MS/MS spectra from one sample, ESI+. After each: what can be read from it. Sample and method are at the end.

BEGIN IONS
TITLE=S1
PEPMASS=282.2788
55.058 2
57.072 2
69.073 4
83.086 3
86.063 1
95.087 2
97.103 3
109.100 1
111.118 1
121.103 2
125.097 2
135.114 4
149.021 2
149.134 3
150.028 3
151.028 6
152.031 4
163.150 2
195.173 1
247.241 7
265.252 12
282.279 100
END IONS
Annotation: Ion formula C18H36NO+; adduct and structure open. RT = 163 s

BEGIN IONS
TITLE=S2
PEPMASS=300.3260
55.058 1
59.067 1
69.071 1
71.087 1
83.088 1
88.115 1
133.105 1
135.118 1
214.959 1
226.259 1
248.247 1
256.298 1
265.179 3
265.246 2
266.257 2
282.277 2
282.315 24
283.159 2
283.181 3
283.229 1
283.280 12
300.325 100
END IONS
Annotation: Ion C19H42NO+, likely [M+H]+ of C19H41NO; structure open. Confidence 0.84. RT = 164 s.
Fragment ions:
- 300.325 precursor
- 282.315 C19H40N+ loss of H2O
Ranked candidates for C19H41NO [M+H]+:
- CCCCCCCCCCCCCCCC(O)CN(C)C (in silico): 0.05
- 1-aminononadecan-2-ol, CCCCCCCCCCCCCCCCCC(O)CN: 0.04
- 18-(methylamino)octadecan-7-ol, CCCCCCC(O)CCCCCCCCCCCNC: 0.04
- none of these: 0.87

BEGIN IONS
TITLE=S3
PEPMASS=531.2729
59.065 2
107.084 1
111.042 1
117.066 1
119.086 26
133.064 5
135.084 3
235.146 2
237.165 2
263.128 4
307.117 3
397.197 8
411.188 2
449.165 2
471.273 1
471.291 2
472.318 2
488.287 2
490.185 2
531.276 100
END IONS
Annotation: Best ion formula, uncertain: C33H39O6+. Another ion of the same compound would help confirm this. Confidence 0.61. RT = 162 s.
Fragment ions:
- 531.276 precursor
- 397.197 C31H25+
- 307.117 C16H19O6+
- 263.128 C15H19O4+
- 237.165 C18H21+
- 133.064 C9H9O+
- 119.086 C9H11+

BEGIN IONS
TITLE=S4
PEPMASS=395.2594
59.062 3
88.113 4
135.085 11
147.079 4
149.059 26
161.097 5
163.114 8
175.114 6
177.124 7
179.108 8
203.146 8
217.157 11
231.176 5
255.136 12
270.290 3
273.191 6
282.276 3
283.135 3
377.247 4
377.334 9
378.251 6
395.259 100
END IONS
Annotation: Low-mass fragments fit 88.113 C5H14N+. RT = 154 s

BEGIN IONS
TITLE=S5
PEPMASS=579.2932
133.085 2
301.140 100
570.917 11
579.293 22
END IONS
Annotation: Best ion formula, uncertain: C32H44NaO8+. Confidence 0.69. RT = 162 s.
Fragment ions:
- 579.293 precursor
- 301.140 C16H22NaO4+

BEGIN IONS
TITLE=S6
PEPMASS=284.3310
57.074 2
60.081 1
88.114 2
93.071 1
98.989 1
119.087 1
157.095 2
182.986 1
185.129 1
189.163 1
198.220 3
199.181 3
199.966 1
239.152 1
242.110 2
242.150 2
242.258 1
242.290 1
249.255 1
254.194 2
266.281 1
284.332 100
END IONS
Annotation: Best ion formula, uncertain: C19H42N+. RT = 159 s

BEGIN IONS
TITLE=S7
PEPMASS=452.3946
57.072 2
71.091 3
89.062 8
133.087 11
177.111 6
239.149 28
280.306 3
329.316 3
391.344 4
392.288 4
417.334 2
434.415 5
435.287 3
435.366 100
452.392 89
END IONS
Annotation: Tentatively CCCCCCCCCCCCCCOCCOCCOCCOCCOCCO or a related isomer (C24H50O6, [M+NH4]+). Confidence 0.63. RT = 157 s.
Fragment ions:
- 452.392 precursor
- 435.366 C24H51O6+ loss of NH3
- 391.344 C22H47O5+ loss of C2H7NO
- 239.149 C10H23O6+
Ranked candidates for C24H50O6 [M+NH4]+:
- CCCCCCCCCCCCCCOCCOCCOCCOCCOCCO: 0.63
- none of these: 0.37

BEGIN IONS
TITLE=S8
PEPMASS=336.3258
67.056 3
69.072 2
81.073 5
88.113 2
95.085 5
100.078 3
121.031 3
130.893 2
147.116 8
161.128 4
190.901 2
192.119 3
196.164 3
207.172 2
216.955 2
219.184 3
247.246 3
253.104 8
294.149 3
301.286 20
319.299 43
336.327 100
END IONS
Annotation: Best ion formula, uncertain: C22H42NO+. Confidence 0.62. RT = 159 s.
Fragment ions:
- 336.327 precursor
- 319.299 C22H39O+ loss of NH3
- 147.116 C11H15+
- 95.085 C7H11+
- 88.113 C5H14N+

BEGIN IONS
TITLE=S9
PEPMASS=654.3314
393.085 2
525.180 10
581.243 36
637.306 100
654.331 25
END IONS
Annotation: Tentatively CC(C)(C)c1ccc(OP2(=O)OCC3(CO2)COP(=O)(Oc2ccc(C(C)(C)C)cc2C(C)(C)C)OC3)c(C(C)(C)C)c1 (C33H50O8P2, [M+NH4]+). Confidence 0.63. RT = 157 s.
Fragment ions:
- 654.331 precursor
- 637.306 C33H51O8P2+ loss of NH3
- 581.243 C29H43O8P2+ loss of C4H11N
- 525.180 C25H35O8P2+
Ranked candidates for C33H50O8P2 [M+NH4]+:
- CC(C)(C)c1ccc(OP2(=O)OCC3(CO2)COP(=O)(Oc2ccc(C(C)(C)C)cc2C(C)(C)C)OC3)c(C(C)(C)C)c1: 0.63
- none of these: 0.37

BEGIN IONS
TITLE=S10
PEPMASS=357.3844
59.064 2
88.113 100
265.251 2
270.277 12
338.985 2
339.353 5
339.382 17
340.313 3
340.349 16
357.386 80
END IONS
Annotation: Formula candidates: C22H49N2O+ (score 0.20, explains 30%). Low-mass fragments fit 88.113 C5H14N+. RT = 159 s

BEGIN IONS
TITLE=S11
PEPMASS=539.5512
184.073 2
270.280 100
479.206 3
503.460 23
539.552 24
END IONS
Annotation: The ion at 270.280 would be the monomer if this is a proton-bound dimer. Formula candidates: C34H71N2O2+ (score 0.36, explains 50%). RT = 157 s

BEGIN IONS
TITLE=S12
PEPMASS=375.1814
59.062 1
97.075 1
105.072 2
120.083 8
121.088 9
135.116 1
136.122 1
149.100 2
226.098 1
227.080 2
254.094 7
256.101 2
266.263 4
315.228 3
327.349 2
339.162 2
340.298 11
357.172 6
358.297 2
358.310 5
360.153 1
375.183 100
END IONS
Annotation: Best ion formula, uncertain: C22H23N4O2+. RT = 165 s

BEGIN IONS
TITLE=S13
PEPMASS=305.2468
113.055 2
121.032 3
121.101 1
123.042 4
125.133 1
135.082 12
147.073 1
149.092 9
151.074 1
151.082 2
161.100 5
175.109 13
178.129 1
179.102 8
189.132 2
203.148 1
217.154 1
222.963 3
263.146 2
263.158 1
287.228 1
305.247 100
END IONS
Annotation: Best ion formula, uncertain: C20H33O2+. RT = 166 s

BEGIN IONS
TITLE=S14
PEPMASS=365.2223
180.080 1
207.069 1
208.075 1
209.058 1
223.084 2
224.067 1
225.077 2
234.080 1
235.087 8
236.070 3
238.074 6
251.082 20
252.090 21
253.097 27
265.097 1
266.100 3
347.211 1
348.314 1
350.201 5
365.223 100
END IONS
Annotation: Tentatively 1-(methylamino)-4-(octylamino)anthracene-9,10-dione, CCCCCCCCNc1ccc(NC)c2c1C(=O)c1ccccc1C2=O or a related isomer (C23H28N2O2, [M+H]+). Likely class: Anthracenes. Confidence 0.52. RT = 165 s.
Fragment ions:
- 365.223 precursor
- 347.211 C23H27N2O+ loss of H2O
- 253.097 C15H13N2O2+
- 251.082 C15H11N2O2+
- 236.070 C15H10NO2+
- 235.087 C15H11N2O+
- 208.075 C14H10NO+
Ranked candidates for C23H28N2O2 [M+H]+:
- 1-(methylamino)-4-(octylamino)anthracene-9,10-dione, CCCCCCCCNc1ccc(NC)c2c1C(=O)c1ccccc1C2=O: 0.35
- 1-(2-ethylhexylamino)-4-(methylamino)anthracene-9,10-dione, CCCCC(CC)CNc1ccc(NC)c2c1C(=O)c1ccccc1C2=O: 0.20
- none of these: 0.45

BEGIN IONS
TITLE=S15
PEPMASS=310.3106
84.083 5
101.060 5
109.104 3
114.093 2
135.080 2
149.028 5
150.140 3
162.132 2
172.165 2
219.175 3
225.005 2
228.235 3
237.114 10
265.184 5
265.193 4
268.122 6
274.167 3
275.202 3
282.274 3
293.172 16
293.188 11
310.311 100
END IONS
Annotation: Best ion formula, uncertain: C20H40NO+. RT = 164 s

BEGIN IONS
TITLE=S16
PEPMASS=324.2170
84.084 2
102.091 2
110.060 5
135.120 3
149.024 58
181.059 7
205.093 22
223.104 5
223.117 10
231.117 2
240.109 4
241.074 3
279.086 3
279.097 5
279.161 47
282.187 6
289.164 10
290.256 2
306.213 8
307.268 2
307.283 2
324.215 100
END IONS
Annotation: Best ion formula, uncertain: C18H30NO4+. This spectrum alone may not be enough to confirm it. Confidence 0.70. RT = 156 s.
Fragment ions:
- 324.215 precursor
- 279.161 C16H23O4+ loss of C2H7N
- 149.024 C8H5O3+
- 110.060 C6H8NO+

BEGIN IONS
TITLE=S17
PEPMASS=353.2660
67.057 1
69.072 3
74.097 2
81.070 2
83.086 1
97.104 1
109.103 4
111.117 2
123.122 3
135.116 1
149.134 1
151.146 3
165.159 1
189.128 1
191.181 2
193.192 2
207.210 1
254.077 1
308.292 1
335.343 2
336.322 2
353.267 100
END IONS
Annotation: Ion formula C19H38NaO4+; adduct and structure open. Another ion of the same compound would help confirm this. RT = 164 s

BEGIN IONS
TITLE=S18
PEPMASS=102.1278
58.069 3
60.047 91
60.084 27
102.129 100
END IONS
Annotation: Best ion formula, uncertain: C6H16N+. RT = 158 s

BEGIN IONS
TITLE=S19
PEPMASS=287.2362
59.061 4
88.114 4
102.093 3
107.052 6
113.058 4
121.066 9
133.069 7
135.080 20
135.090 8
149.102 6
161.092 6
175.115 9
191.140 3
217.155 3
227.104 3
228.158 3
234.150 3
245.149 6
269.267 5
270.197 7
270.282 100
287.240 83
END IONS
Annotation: Low-mass fragments fit 121.066 C8H9O+. RT = 164 s

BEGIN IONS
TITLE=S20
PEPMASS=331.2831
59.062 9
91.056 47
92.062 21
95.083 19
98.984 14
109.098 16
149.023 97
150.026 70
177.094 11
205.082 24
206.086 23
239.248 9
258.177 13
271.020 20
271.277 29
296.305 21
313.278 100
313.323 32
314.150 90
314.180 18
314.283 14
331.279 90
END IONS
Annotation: Low-mass fragments fit 91.056 C7H7+. Possible markers: 91.056 (benzyl or tropylium). RT = 159 s

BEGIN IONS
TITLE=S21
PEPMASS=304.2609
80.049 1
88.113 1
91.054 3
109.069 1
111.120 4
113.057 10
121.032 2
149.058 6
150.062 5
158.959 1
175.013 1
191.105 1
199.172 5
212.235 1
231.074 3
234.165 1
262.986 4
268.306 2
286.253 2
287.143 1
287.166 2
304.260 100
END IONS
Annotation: Ion formula C18H35NNaO+; adduct and structure open. Another ion of the same compound would help confirm this. RT = 164 s

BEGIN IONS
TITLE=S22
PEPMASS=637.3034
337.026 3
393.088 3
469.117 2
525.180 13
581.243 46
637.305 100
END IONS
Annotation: Best ion formula, uncertain: C33H51O8P2+. Another ion of the same compound would help confirm this. Confidence 0.75. RT = 160 s.
Fragment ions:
- 637.305 precursor
- 581.243 C29H43O8P2+ loss of C4H8
- 525.180 C25H35O8P2+
- 469.117 C21H27O8P2+
- 393.088 C15H23O8P2+

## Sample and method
Species: Mus musculus
Strain: C57BL/6
Time: 24 weeks of age
Material: dorsal root ganglia
Treatment: control diet
Dataset: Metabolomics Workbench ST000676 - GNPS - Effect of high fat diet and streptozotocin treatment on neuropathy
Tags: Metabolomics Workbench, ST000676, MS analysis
